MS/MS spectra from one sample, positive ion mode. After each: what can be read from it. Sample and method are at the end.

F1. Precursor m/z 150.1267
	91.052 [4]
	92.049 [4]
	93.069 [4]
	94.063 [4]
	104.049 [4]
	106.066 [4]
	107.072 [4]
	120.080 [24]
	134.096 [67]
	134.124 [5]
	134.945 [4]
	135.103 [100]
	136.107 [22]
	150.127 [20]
The ion is C10H16N+. Class: Pyridines and derivatives. This scan alone may not settle the call. Confidence 0.91. Elutes at 258 s.
Peaks: 120.080 C8H10N+; 134.096 C9H12N+; 150.127 C10H16N+ (precursor)

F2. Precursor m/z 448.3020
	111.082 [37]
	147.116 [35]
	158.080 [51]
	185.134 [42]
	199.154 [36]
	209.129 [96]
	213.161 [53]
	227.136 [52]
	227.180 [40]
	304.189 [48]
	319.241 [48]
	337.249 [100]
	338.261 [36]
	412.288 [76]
Best ion formula, uncertain: C26H42NO5+. Class: Steroids and steroid derivatives. Confidence 0.65. Elutes at 281 s.
Peaks: 111.082 C7H11O+; 147.116 C11H15+; 158.080 C7H12NO3+; 185.134 C14H17+; 227.180 C17H23+; 304.189 C18H26NO3+; 319.241 C24H31+; 337.249 C24H33O+; 412.288 C26H38NO3+

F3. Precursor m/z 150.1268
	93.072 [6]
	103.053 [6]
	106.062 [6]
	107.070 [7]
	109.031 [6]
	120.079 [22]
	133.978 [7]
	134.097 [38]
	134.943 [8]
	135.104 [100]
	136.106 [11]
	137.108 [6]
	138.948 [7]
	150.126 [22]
Best ion formula, uncertain: C10H16N+. This scan alone may not settle the call. Confidence 0.89. Elutes at 95 s.
Peaks: 120.079 C8H10N+; 134.097 C9H12N+; 150.126 C10H16N+ (precursor)

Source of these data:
Species: Acropora yongei
Mass spectrometer: maXis
Method: C18 UPLC, positive ESI, maXis Q-TOF
Extract: 70% methanol
Material: coral tissue extract
Data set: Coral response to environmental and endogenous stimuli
